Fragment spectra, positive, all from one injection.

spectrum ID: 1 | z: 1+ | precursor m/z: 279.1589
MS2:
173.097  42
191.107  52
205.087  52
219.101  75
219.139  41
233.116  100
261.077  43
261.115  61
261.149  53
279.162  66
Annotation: Composition C16H23O4+; not identified further. A better scan would help confirm this. Elutes at 15.6 min.

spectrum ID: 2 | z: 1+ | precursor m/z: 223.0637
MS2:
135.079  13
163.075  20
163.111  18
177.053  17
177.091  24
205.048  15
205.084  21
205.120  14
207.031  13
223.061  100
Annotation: Probably not a sample metabolite as such: calcium adduct ion, CaC10H15O3+. Elutes at 15.8 min.

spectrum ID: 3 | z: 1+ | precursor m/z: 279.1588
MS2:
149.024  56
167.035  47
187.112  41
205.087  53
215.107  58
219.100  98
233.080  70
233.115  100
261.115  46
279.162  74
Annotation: Composition C16H23O4+; not identified further. Elutes at 15.8 min.

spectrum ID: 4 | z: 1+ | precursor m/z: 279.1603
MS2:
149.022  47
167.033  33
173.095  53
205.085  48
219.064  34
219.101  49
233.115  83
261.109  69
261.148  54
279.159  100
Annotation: Mass differences fit H2O to 261.148. Elutes at 15.1 min.

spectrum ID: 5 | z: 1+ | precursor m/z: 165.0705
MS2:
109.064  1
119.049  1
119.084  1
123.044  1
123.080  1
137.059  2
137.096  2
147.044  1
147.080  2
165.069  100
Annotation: No confident match or formula. Elutes at 15.5 min.

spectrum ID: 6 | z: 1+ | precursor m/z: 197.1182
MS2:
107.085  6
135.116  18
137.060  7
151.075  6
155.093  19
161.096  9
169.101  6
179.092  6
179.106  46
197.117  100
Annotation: Mass differences fit H2O to 179.106, 2 H2O to 161.096, C2H6O to 151.075. Low-mass fragments fit 169.101 C13H13+, 135.116 C10H15+, 107.085 C8H11+. Elutes at 15.1 min.

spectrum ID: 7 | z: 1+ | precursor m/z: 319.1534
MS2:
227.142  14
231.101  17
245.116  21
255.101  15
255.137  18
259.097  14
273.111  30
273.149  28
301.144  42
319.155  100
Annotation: Mass differences fit C2H6O to 273.111, CH2O2 + H2O to 255.137. Elutes at 15.4 min.

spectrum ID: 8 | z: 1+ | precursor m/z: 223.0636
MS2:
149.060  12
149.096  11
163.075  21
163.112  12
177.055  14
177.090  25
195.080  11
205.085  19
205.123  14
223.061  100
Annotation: Probably not a sample metabolite as such: calcium adduct ion, CaC10H15O3+. Elutes at 16.0 min.

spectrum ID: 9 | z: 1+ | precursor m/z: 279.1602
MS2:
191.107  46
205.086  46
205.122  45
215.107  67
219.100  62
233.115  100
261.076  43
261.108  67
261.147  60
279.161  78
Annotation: Not annotated. Elutes at 15.6 min.

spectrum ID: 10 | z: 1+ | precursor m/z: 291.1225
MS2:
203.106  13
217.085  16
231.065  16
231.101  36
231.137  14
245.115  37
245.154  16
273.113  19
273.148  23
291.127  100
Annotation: Mass differences fit C2H4O2 to 231.101. Elutes at 15.3 min.

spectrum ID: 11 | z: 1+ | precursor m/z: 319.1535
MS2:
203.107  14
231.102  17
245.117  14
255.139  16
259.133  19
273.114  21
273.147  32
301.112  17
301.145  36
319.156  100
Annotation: Mass differences fit CH2O2 to 273.147. Elutes at 15.2 min.

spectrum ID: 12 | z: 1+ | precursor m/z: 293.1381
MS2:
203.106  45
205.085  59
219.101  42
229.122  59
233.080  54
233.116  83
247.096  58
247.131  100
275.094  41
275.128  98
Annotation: Mass differences fit CH2O2 to 247.131, C2H6O to 247.096, C2H4O2 to 233.116, CH2O2 + H2O to 229.122. Elutes at 15.5 min.

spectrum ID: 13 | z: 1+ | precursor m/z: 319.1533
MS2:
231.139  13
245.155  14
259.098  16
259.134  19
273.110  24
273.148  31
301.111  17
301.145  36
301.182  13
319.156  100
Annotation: Mass differences fit CH2O2 to 273.148, C2H6O to 273.110. Elutes at 15.4 min.

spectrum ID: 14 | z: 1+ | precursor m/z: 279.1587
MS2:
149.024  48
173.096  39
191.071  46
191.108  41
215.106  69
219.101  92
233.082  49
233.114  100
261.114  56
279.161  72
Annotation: Composition C16H23O4+; not identified further. A better scan would help confirm this. Elutes at 15.4 min.

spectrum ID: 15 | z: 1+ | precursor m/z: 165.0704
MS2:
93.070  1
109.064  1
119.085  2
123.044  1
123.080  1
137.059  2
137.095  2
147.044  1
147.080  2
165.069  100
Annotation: No annotation. Elutes at 15.1 min.

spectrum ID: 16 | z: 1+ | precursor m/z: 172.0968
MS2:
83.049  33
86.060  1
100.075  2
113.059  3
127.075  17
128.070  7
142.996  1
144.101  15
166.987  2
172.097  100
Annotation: C8H14NO3+; most likely C8H13NO3 as [M+H]+. No structure assigned. Elutes at 15.1 min.
Ranked candidates for C8H13NO3 [M+H]+: 1,4-dioxa-8-azaspiro[4.5]decane-8-carbaldehyde, O=CN1CCC2(CC1)OCCO2: 0.22; 1,4-dioxa-9-azaspiro[4.5]decane-9-carbaldehyde, O=CN1CCCC2(C1)OCCO2: 0.07; not listed: 0.71
Peak formulas, by exact mass: 172.097: precursor; 144.101: C7H14NO2+ (CO lost); 128.070: C6H10NO2+ (C2H4O lost); 127.075: C7H11O2+ (CH3NO lost); 113.059: C6H9O2+ (C2H5NO lost); 100.075: C5H10NO+ (C3H4O2 lost); 83.049: C5H7O+ (C3H7NO2 lost)

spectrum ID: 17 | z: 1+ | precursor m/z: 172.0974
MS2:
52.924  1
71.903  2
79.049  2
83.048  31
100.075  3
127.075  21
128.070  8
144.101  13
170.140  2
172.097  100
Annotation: C8H14NO3+; most likely C8H13NO3 as [M+H]+. No structure assigned. Elutes at 15.1 min.
Ranked candidates for C8H13NO3 [M+H]+: 1,4-dioxa-8-azaspiro[4.5]decane-8-carbaldehyde, O=CN1CCC2(CC1)OCCO2: 0.22; 1,4-dioxa-9-azaspiro[4.5]decane-9-carbaldehyde, O=CN1CCCC2(C1)OCCO2: 0.07; not listed: 0.71
Peak formulas, by exact mass: 172.097: precursor; 144.101: C7H14NO2+ (CO lost); 128.070: C6H10NO2+ (C2H4O lost); 127.075: C7H11O2+ (CH3NO lost); 100.075: C5H10NO+ (C3H4O2 lost); 83.048: C5H7O+ (C3H7NO2 lost)

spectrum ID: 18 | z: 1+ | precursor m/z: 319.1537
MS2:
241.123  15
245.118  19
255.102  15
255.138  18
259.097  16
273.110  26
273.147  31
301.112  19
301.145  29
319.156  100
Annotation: Mass differences fit CH2O2 to 273.147, C2H6O to 273.110. Elutes at 15.1 min.

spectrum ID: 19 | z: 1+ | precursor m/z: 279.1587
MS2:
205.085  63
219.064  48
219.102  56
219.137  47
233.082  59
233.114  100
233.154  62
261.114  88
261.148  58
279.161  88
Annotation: Composition C16H23O4+; not identified further. Elutes at 15.8 min.

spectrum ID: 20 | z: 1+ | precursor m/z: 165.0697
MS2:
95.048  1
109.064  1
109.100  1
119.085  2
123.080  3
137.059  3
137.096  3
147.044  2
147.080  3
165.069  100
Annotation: No confident match or formula. Elutes at 15.0 min.

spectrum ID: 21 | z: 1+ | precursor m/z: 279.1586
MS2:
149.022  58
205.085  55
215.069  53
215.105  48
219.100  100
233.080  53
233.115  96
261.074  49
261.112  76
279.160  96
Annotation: C16H23O4+; most likely C16H22O4 as [M+H]+. No structure assigned. Elutes at 16.0 min.
Peak formulas, by exact mass: 279.160: precursor; 233.115: C14H17O3+ (C2H6O lost); 219.100: C13H15O3+ (C3H8O lost); 215.105: C14H15O2+ (C2H8O2 lost); 205.085: C12H13O3+ (C4H10O lost); 149.022: C8H5O3+

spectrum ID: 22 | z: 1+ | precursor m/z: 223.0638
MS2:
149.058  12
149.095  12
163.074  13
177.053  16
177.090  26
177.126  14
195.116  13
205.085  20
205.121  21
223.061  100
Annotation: Probably not a sample metabolite as such: calcium adduct ion, CaC10H15O3+. Elutes at 15.7 min.

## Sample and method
Source given for the study: environmental samples
Mass spectrometer: LTQ Orbitrap Elite
Sample: extract: PPL solid-phase extraction; setting: coastal pier, diel sampling; material: seawater dissolved organic matter; method: positive mode DDA LC-MS/MS, LTQ Orbitrap Elite
Dataset: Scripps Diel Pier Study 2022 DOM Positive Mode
